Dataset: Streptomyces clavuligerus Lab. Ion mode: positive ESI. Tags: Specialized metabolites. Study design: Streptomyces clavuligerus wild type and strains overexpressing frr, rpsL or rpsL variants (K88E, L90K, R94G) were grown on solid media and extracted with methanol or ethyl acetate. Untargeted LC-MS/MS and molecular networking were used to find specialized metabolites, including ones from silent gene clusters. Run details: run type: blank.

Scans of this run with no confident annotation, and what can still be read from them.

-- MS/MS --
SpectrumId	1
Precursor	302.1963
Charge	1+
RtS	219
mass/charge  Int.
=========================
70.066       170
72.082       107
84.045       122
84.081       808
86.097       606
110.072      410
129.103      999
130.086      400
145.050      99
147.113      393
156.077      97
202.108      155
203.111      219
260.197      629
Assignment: Tentative composition C15H28NO5+.

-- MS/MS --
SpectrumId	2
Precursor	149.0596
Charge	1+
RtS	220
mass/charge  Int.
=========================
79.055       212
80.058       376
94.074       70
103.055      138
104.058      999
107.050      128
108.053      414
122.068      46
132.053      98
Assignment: Ion C9H9O2+, likely [M+H]+ of C9H8O2; structure open. Much of the strong signal is not assigned to this ion.

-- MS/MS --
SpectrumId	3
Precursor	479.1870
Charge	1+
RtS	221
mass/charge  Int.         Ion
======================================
84.045       124          C4H6NO+
96.045       112          C5H6NO+
126.055      287          C6H8NO2+
138.055      999          C7H8NO2+
139.058      361
140.060      197
144.066      159          C6H10NO3+
168.066      178          C8H10NO3+
169.069      87
186.076      116          C8H12NO4+
188.082      76
204.087      260          C8H14NO5+
205.090      130
206.091      146
Assignment: [M+H-H2O]+ of C19H32N2O13; probably (NAG)(NAM)-None, CC(=O)NC1C(OC2C(CO)OC(O)C(NC(C)=O)C2OC(C)C(=O)O)OC(CO)C(O)C1O or a near isomer. Likely class: Organooxygen compounds. (p = 0.78).
Candidates, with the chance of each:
14% (NAG)(NAM)-None, CC(=O)NC1C(OC2C(CO)OC(O)C(NC(C)=O)C2OC(C)C(=O)O)OC(CO)C(O)C1O as [M+H-H2O]+
4% (NAG)(anNAM)-None, CC(=O)NC1C(OC2C3COC(O3)C(NC(C)=O)C2OC(C)C(=O)O)OC(CO)C(O)C1O as [M+H]+
82% none of these

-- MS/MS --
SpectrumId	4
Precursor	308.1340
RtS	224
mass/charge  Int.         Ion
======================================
84.045       69           C4H6NO+
96.045       87           C5H6NO+
98.061       72           C5H8NO+
126.055      189          C6H8NO2+
138.055      999          C7H8NO2+
144.066      204          C6H10NO3+
168.066      219          C8H10NO3+
186.076      204          C8H12NO4+
276.108      109          C11H18NO7+ (CH4O lost)
Assignment: [M+H]+ of C12H21NO8; a weak lead is COC1OC(CO)C(O)C(OC(C)C(=O)O)C1NC(C)=O or something close to it. Likely class: Organooxygen compounds. (p = 0.52).
Candidates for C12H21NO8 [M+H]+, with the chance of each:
29% COC1OC(CO)C(O)C(OC(C)C(=O)O)C1NC(C)=O
71% none of these

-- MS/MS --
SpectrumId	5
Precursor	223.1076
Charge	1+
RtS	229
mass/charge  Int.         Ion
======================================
70.066       299          C4H8N+
84.081       274          C5H10N+
86.060       142          C4H8NO+
86.097       150          C5H12N+
95.013       383          C5H3O2+
121.065      211          C8H9O+
129.102      143
150.091      326          C9H12NO+ (C2H3NO2 lost)
161.103      145
162.111      259
178.086      613          C10H12NO2+ (CH3NO lost)
196.097      915          C10H14NO3+ (HCN lost)
206.081      141          C11H12NO3+ (NH3 lost)
206.101      999
Assignment: Tentative composition C11H15N2O3+. This ion alone may not settle the call. (p = 0.70)

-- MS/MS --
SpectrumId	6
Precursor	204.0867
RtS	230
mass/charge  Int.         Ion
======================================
84.045       355          C4H6NO+
86.061       311          C4H8NO+
96.045       177          C5H6NO+
98.061       141          C5H8NO+
102.055      88           C4H8NO2+
126.055      471          C6H8NO2+ (C2H6O3 lost)
138.055      999          C7H8NO2+ (CH6O3 lost)
140.071      416          C7H10NO2+ (CH2O2 + H2O lost)
144.066      293          C6H10NO3+ (C2H4O2 lost)
158.081      135          C7H12NO3+ (CH2O2 lost)
158.118      746
168.066      271          C8H10NO3+ (2 H2O lost)
186.076      170          C8H12NO4+ (H2O lost)
204.086      159          precursor
Assignment: The ion is C8H14NO5+. This scan alone may not settle the call. (p = 0.97)

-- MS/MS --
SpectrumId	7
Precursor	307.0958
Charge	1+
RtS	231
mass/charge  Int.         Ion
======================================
79.055       44           C6H7+
80.050       413          C5H6N+
81.071       356          C6H9+
96.081       75           C6H10N+
122.027      112          C3H8NO2S+
124.076      999          C7H10NO+
142.086      877          C7H12NO2+
160.097      130          C7H14NO3+
186.076      45           C8H12NO4+
261.091      50           C10H17N2O4S+ (CH2O2 lost)
307.096      366          precursor
Assignment: Ion C11H19N2O6S+, likely [M+H]+ of C11H18N2O6S; structure open. Likely class: Carboxylic acids and derivatives. (p = 0.87)

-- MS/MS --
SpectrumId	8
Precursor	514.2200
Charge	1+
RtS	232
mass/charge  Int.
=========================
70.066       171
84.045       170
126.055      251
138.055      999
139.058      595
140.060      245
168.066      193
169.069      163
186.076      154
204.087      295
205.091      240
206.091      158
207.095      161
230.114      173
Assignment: By mass alone: 168.066 C8H10NO3+, 138.055 C7H8NO2+, 126.055 C6H8NO2+, 84.045 C4H6NO+, 70.066 C4H8N+.

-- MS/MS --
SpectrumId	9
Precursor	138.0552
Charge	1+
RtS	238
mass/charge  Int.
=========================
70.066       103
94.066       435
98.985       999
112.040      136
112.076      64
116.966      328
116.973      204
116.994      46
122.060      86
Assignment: The ion is C7H8NO2+. Much of the strong signal is not assigned to this ion.

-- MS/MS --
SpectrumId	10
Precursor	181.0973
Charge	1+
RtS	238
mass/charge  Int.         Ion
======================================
70.066       999          C4H8N+
84.045       121          C4H6NO+ (C5H7NO lost)
84.960       543
97.077       135          C5H9N2+ (C4H4O2 lost)
102.971      168
120.981      137
121.040      102          C6H5N2O+ (C3H8O lost)
125.071      470          C6H9N2O+ (C3H4O lost)
135.092      103          C8H11N2+ (CH2O2 lost)
138.055      155          C7H8NO2+ (C2H5N lost)
139.098      172
153.066      140          C7H9N2O2+ (C2H4 lost)
153.102      953          C8H13N2O+ (CO lost)
181.096      984          precursor
Assignment: The ion is C9H13N2O2+. This scan alone may not settle the call. (p = 0.94)

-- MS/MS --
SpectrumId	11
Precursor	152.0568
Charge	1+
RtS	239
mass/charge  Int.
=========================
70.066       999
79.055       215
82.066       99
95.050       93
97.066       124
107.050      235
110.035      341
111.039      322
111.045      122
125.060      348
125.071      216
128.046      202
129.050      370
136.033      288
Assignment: Tentative composition C5H6N5O+. Much of the strong signal is not assigned to this ion.

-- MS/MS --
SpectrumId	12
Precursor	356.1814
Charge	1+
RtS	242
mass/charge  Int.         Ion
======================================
70.066       594          C4H8N+
81.034       762          C5H5O+
82.066       294          C5H8N+
83.050       215          C5H7O+
84.081       217          C5H10N+
99.045       825          C5H7O2+
127.039      196          C6H7O3+
131.016      336
159.011      466
177.022      550
187.108      386          C8H15N2O3+
213.123      606          C10H17N2O3+
214.127      999
313.103      365
Assignment: Tentative composition C16H26N3O6+. This scan alone may not settle the call. (p = 0.71)

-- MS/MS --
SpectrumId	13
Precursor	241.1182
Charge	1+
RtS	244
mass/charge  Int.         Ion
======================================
70.066       286          C4H8N+
83.013       198          C4H3O2+
84.045       111          C4H6NO+
86.097       121          C5H12N+
90.948       76
97.029       124          C5H5O2+
98.985       372
100.040      105          C4H6NO2+
116.071      999          C5H10NO2+
128.034      449          C5H6NO3+
149.961      88
191.971      85
213.087      72           C9H13N2O4+ (C2H4 lost)
219.967      73
Assignment: Ion C11H17N2O4+, likely [M+H]+ of C11H16N2O4; structure open. Likely class: Carboxylic acids and derivatives. (p = 0.70)

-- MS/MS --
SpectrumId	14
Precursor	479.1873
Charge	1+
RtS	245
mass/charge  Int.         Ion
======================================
96.045       117          C5H6NO+
98.060       82           C5H8NO+
126.055      197          C6H8NO2+
127.058      80
138.055      999          C7H8NO2+
139.059      287
140.061      179
144.066      130          C6H10NO3+
168.066      180          C8H10NO3+
169.069      81
186.076      160          C8H12NO4+
204.087      265          C8H14NO5+
205.091      141
206.092      206
Assignment: [M+H-H2O]+ of C19H32N2O13; probably (NAG)(NAM)-None, CC(=O)NC1C(OC2C(CO)OC(O)C(NC(C)=O)C2OC(C)C(=O)O)OC(CO)C(O)C1O or a near isomer. Likely class: Organooxygen compounds. (p = 0.78).
Candidates, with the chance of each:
14% (NAG)(NAM)-None, CC(=O)NC1C(OC2C(CO)OC(O)C(NC(C)=O)C2OC(C)C(=O)O)OC(CO)C(O)C1O as [M+H-H2O]+
4% (NAG)(anNAM)-None, CC(=O)NC1C(OC2C3COC(O3)C(NC(C)=O)C2OC(C)C(=O)O)OC(CO)C(O)C1O as [M+H]+
82% none of these

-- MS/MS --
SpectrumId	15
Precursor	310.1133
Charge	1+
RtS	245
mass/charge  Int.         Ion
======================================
84.045       380          C4H6NO+
85.029       485          C4H5O2+
99.045       360          C5H7O2+
114.055      549          C5H8NO2+
132.066      376          C5H10NO3+
142.050      999          C6H8NO3+
148.060      610          C5H10NO4+
157.050      695          C7H9O4+
160.060      540          C6H10NO4+
202.071      712          C8H12NO5+
250.092      494          C9H16NO7+ (C2H4O2 lost)
264.108      354          C10H18NO7+ (CH2O2 lost)
292.103      355          C11H18NO8+ (H2O lost)
310.112      779          precursor
Assignment: Ion C11H20NO9+, likely [M+H]+ of C11H19NO9; structure open. (p = 0.87)

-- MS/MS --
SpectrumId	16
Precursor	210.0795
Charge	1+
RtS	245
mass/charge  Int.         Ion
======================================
70.066       115          C4H8N+
88.076       167          C4H10NO+
96.045       300          C5H6NO+
100.076      51           C5H10NO+
124.040      999          C6H6NO2+ (CH10O2S lost)
125.007      202
142.086      122          C7H12NO2+ (H4O2S lost)
150.055      81
152.071      77
166.050      57
166.086      134
182.045      80
194.045      55
194.081      112
Assignment: Tentatively 3[N-Morpholino]propane sulfonic acid, O=S(=O)(O)CCCN1CCOCC1 (C7H15NO4S, [M+H]+). (p = 0.58).
Candidates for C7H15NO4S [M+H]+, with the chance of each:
58% 3[N-Morpholino]propane sulfonic acid, O=S(=O)(O)CCCN1CCOCC1
42% none of these

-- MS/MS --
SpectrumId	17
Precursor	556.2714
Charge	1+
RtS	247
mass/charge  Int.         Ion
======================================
84.045       67           C4H6NO+
96.045       67           C5H6NO+
98.060       55           C5H8NO+
126.055      303          C6H8NO2+
138.055      999          C7H8NO2+
144.066      160          C6H10NO3+
168.066      331          C8H10NO3+
186.076      229          C8H12NO4+
204.087      570          C8H14NO5+
222.097      78           C8H16NO6+
276.108      91           C11H18NO7+
479.185      47
Assignment: Ion C22H42N3O13+, likely [M+NH4]+ of C22H38N2O13; structure open. Likely class: Organooxygen compounds. (p = 0.78)

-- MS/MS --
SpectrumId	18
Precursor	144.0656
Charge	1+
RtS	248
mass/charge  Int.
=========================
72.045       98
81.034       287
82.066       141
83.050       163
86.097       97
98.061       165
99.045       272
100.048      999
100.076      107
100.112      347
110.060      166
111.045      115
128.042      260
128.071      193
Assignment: The ion is C6H10NO3+.

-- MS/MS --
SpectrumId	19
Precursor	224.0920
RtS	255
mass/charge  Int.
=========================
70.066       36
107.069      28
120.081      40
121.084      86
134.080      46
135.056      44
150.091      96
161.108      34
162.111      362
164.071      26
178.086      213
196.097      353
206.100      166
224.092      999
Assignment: The ion is C11H14NO4+.

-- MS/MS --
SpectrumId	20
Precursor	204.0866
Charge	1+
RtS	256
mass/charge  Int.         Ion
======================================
84.045       492          C4H6NO+
85.029       236          C4H5O2+
86.061       295          C4H8NO+
96.045       295          C5H6NO+
97.029       285          C5H5O2+
98.061       133          C5H8NO+
114.055      898          C5H8NO2+ (C3H6O3 lost)
126.055      640          C6H8NO2+ (C2H6O3 lost)
138.055      999          C7H8NO2+ (CH6O3 lost)
140.070      255          C7H10NO2+ (CH2O2 + H2O lost)
144.066      376          C6H10NO3+ (C2H4O2 lost)
168.066      247          C8H10NO3+ (2 H2O lost)
186.076      190          C8H12NO4+ (H2O lost)
204.086      581          precursor
Assignment: [M+H-H2O]+ of C8H15NO6; probably N-acetylglucosamine, CC(=O)NC1C(O)OC(CO)C(O)C1O or a near isomer. Likely class: Organooxygen compounds. (p = 0.72).
Candidates, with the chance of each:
18% N-acetylglucosamine, CC(=O)NC1C(O)OC(CO)C(O)C1O as [M+H-H2O]+
8% N-Acetyl-D-Mannosamine, CC(=O)NC(C=O)C(O)C(O)C(O)CO as [M+H-H2O]+
5% CC1=NC2C(O1)OC(CO)C(O)C2O as [M+H]+
3% CC(=O)NC1C(O)C(O)OC(CO)C1O as [M+H-H2O]+
66% none of these

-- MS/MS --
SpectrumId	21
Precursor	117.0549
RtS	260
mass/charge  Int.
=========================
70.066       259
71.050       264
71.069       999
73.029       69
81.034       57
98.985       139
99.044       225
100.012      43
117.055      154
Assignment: Mass differences fit H2O to 99.044, CH2O2 to 71.050. By mass alone: 99.044 C5H7O2+, 73.029 C3H5O2+, 71.050 C4H7O+.

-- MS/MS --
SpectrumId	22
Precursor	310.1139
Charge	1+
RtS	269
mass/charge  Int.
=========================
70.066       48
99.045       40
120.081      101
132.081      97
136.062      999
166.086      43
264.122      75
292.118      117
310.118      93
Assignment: By mass alone: 136.062 C5H6N5+.

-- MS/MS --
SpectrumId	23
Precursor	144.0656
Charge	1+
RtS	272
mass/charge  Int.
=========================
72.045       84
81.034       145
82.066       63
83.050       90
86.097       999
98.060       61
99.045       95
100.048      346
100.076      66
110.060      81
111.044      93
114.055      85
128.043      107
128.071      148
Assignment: The ion is C6H10NO3+. Much of the strong signal is not assigned to this ion.

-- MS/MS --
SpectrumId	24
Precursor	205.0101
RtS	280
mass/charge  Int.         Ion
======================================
76.022       52           C2H6NS+
86.006       116          C3H4NS+
97.029       41           C5H5O2+
105.978      270          C2H4NS2+ (C4H5NO2 lost)
113.035      87           C4H5N2O2+ (C2H4S2 lost)
113.071      85           C5H9N2O+ (COS2 lost)
119.060      57
131.027      49           C4H7N2OS+ (C2H2OS lost)
131.994      151          C4H6NS2+ (C2H3NO2 lost)
145.061      37
149.020      195          C4H9N2S2+ (C2O2 lost)
159.022      187          C5H7N2O2S+ (CH2S lost)
177.015      69           C5H9N2OS2+ (CO lost)
205.010      999          precursor
Assignment: [M+H]+ of C6H8N2O2S2; a weak lead is 3,4-dithia-7,9-diazabicyclo[4.2.2]decane-8,10-dione, O=C1NC2CSSCC1NC2=O or something close to it. (p = 0.51).
Candidates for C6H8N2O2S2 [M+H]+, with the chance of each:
51% 3,4-dithia-7,9-diazabicyclo[4.2.2]decane-8,10-dione, O=C1NC2CSSCC1NC2=O
49% none of these

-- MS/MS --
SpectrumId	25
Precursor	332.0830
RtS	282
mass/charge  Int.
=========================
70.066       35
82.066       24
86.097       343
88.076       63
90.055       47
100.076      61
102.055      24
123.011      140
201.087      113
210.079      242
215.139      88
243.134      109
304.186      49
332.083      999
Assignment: By mass alone: 102.055 C4H8NO2+, 100.076 C5H10NO+, 90.055 C3H8NO2+, 88.076 C4H10NO+, 86.097 C5H12N+, 82.066 C5H8N+, 70.066 C4H8N+.

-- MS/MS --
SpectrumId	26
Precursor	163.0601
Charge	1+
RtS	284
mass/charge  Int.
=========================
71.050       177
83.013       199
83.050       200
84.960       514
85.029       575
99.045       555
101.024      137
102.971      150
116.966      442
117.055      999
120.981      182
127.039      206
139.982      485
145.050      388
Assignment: Mass differences fit H2O to 145.050, 2 H2O to 127.039, CH2O2 to 117.055, CH2O2 + H2O to 99.045. Ranked ion formulas (unconfirmed): C6H11O5+, score 0.92. Assuming C6H11O5+: assigned ions: 145.050 C6H9O4+, 127.039 C6H7O3+, 117.055 C5H9O3+, 101.024 C4H5O3+, 99.045 C5H7O2+, 85.029 C4H5O2+, 83.050 C5H7O+, 83.013 C4H3O2+, 71.050 C4H7O+.

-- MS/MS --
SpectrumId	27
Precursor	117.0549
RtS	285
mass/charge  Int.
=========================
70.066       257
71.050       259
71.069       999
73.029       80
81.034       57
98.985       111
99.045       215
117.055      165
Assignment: Mass differences fit H2O to 99.045, CH2O2 to 71.050. By mass alone: 99.045 C5H7O2+, 73.029 C3H5O2+, 71.050 C4H7O+.

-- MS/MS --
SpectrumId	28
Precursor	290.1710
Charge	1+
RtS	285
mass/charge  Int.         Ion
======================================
70.066       999          C4H8N+
82.066       149          C5H8N+
86.097       363          C5H12N+
112.076      627          C6H10NO+
114.055      272          C5H8NO2+
116.071      488          C5H10NO2+
131.082      436          C5H11N2O2+
138.055      334          C7H8NO2+
159.077      189          C6H11N2O3+
174.039      265
185.093      171          C8H13N2O3+
203.102      248          C8H15N2O4+ (C4H9NO lost)
227.103      229          C10H15N2O4+ (C2H9NO lost)
245.113      262          C10H17N2O5+ (C2H7N lost)
Assignment: Tentative composition C12H24N3O5+. (p = 0.71)

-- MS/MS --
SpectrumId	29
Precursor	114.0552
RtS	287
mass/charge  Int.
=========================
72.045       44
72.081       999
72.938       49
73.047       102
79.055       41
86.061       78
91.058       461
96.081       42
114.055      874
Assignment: Tentative composition C5H8NO2+.
